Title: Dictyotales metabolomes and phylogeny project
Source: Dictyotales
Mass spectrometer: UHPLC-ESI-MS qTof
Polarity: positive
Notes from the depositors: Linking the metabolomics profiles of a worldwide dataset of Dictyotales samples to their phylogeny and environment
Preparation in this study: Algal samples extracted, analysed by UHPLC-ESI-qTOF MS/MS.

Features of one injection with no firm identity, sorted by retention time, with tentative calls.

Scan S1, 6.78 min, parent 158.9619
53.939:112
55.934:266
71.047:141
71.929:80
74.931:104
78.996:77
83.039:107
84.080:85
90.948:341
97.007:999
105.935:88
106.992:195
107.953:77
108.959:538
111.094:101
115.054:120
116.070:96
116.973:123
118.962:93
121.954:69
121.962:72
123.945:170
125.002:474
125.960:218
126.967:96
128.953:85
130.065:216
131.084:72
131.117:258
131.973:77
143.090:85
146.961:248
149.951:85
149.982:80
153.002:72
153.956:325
Likely inorganic or metal-containing ion. Confidence 0.80.

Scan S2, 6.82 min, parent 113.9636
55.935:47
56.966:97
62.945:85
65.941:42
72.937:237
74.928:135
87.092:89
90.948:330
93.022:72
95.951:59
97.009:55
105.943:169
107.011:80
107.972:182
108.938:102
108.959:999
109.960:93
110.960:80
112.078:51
Likely inorganic or metal-containing ion. A better scan would help confirm this. Confidence 0.74.

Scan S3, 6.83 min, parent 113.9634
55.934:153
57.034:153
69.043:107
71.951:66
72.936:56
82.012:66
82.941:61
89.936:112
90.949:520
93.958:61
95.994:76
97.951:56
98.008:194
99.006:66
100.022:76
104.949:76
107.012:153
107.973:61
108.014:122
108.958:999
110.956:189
Likely inorganic or metal-containing ion. A better scan would help confirm this. Confidence 0.75.

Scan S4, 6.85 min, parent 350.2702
81.070:798 C6H9+
93.069:646 C7H9+
95.052:240
95.086:274 C7H11+
96.081:279 C6H10N+
105.070:651 C8H9+
107.087:793
114.091:323 C6H12NO+
119.085:255 C9H11+
121.071:269
121.101:225 C9H13+
131.084:441 C10H11+
133.101:441 C10H13+
135.117:999 C10H15+
145.099:534
149.097:196 C10H13O+
151.076:318 C9H11O2+
151.110:617
157.100:211 C12H13+
159.117:436 C12H15+
161.100:284
161.134:269
173.136:201
177.128:215 C12H17O+
187.147:588
215.143:788
216.150:255 C15H20O+•
244.155:225
265.206:294
283.205:225 C20H27O+ (loss of CH9NO2)
301.215:294 C20H29O2+ (loss of CH7NO)
314.259:309
316.275:206
334.270:215
340.142:191
350.268:397 C21H36NO3+ precursor
Likely formula C21H35NO3 ([M+H]+, ion C21H36NO3+). Confidence 0.70.

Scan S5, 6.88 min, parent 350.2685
81.070:427 C6H9+
83.049:142 C5H7O+
93.069:503 C7H9+
95.049:158 C6H7O+
95.087:170
105.070:507 C8H9+
107.049:158 C7H7O+
107.086:733 C8H11+
109.102:214 C8H13+
119.091:158
121.064:202 C8H9O+
121.103:186
123.080:287 C8H11O+
131.085:220 C10H11+
132.997:152
133.099:237
135.117:999 C10H15+
137.097:158 C9H13O+
145.101:466 C11H13+
149.096:163 C10H13O+
151.080:170
151.110:632
155.084:145
159.116:266 C12H15+
161.102:149
167.106:181 C10H15O2+
173.104:172
173.133:191 C13H17+
185.133:198 C14H17+
187.151:551
194.118:145 C11H16NO2+
197.133:165
215.142:407
233.158:324
283.204:278 C20H27O+ (loss of CH9NO2)
350.269:220 C21H36NO3+ precursor
Ion formula probably C21H36NO3+. Confidence 0.89.

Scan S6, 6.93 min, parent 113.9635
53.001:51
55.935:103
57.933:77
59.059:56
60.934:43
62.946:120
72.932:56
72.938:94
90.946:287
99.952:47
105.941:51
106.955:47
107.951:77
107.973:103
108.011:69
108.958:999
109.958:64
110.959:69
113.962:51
Likely inorganic or metal-containing ion. Confidence 0.80.

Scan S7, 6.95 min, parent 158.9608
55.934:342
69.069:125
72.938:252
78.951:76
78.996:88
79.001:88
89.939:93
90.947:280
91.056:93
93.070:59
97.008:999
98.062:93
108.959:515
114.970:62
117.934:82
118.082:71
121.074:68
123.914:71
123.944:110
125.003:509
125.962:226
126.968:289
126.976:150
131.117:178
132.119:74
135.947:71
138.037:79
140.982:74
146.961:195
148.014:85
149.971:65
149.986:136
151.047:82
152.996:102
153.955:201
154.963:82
Likely inorganic or metal-containing ion. Confidence 0.80.

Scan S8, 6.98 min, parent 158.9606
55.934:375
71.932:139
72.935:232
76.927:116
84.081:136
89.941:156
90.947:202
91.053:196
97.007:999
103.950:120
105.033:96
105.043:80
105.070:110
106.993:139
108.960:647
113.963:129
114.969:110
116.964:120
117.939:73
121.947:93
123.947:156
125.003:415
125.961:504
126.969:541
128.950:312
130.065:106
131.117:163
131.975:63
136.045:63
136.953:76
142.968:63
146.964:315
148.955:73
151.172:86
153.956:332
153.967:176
Likely inorganic or metal-containing ion. Confidence 0.80.

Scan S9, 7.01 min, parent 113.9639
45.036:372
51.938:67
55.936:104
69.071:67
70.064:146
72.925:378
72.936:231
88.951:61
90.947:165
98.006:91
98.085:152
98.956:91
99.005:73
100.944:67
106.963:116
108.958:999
Likely inorganic or metal-containing ion. A better scan would help confirm this. Confidence 0.78.

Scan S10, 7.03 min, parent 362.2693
81.070:28
83.049:307 C5H7O+
91.054:48 C7H7+
93.069:57 C7H9+
95.085:48 C7H11+
105.072:90
107.085:75 C8H11+
109.101:38
113.086:49
119.085:52 C9H11+
128.107:999 C7H14NO+
129.111:100
133.104:83
135.114:38
136.123:36
143.084:38
145.102:43
146.998:41
149.095:29
149.131:26
157.102:63 C12H13+
159.117:49 C12H15+
161.101:33
161.129:39
162.106:47
171.126:27
174.000:30
175.148:36
183.087:39
185.129:27
189.163:31
199.147:58 C15H19+
237.006:57
300.923:30
323.022:34
362.267:42 C22H36NO3+ precursor
Likely formula C22H35NO3 ([M+H]+, ion C22H36NO3+). Confidence 0.76.

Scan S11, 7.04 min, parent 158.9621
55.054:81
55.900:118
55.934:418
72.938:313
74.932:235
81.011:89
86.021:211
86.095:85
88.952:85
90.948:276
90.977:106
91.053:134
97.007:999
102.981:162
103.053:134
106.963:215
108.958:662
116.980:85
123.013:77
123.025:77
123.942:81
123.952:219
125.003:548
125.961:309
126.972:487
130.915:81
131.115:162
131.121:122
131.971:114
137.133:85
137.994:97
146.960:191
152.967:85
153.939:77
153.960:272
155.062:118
Likely inorganic or metal-containing ion. Confidence 0.80.

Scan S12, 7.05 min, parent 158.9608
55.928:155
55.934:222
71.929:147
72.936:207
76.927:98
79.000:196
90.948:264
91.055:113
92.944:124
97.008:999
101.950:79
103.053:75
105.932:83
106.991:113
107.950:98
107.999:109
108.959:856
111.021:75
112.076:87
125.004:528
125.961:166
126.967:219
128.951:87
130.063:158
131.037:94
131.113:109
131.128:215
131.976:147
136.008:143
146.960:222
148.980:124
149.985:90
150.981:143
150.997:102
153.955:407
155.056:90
Likely inorganic or metal-containing ion. Confidence 0.80.

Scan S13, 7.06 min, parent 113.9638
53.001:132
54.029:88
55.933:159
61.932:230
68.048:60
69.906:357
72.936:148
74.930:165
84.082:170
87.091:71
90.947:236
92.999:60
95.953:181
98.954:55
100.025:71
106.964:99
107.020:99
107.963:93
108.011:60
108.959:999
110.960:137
Likely inorganic or metal-containing ion. A better scan would help confirm this. Confidence 0.67.

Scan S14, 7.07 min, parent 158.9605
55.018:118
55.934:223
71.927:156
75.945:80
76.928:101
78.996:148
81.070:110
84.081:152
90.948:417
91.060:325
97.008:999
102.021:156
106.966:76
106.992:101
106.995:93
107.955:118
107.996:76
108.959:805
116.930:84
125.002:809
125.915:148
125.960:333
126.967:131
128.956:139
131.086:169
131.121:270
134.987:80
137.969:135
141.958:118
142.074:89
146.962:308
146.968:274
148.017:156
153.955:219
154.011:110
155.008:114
Likely inorganic or metal-containing ion. Confidence 0.80.

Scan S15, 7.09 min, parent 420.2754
79.057:88
81.070:140 C6H9+
91.055:108 C7H7+
93.070:214 C7H9+
97.064:140 C6H9O+
97.089:88
97.103:79
98.060:92 C5H8NO+
105.070:153 C8H9+
109.102:122 C8H13+
110.096:112 C7H12N+
115.081:83
119.085:166 C9H11+
133.101:83 C10H13+
135.117:160 C10H15+
136.112:574 C9H14N+
137.115:77
145.100:171 C11H13+
158.011:79
159.116:101 C12H15+
159.123:175
181.099:79
195.125:166 C11H17NO2+•
196.131:133
197.142:92
209.137:83 C9H21O5+
222.919:112
234.999:155
255.220:77
314.248:207 C21H32NO+
320.083:126
374.267:999 C23H36NO3+ (loss of CH2O2)
375.255:90 C23H35O4+ (loss of CH3NO)
375.273:234
375.290:196
420.275:779 C24H38NO5+ precursor
Ion formula probably C24H38NO5+. Confidence 0.85.
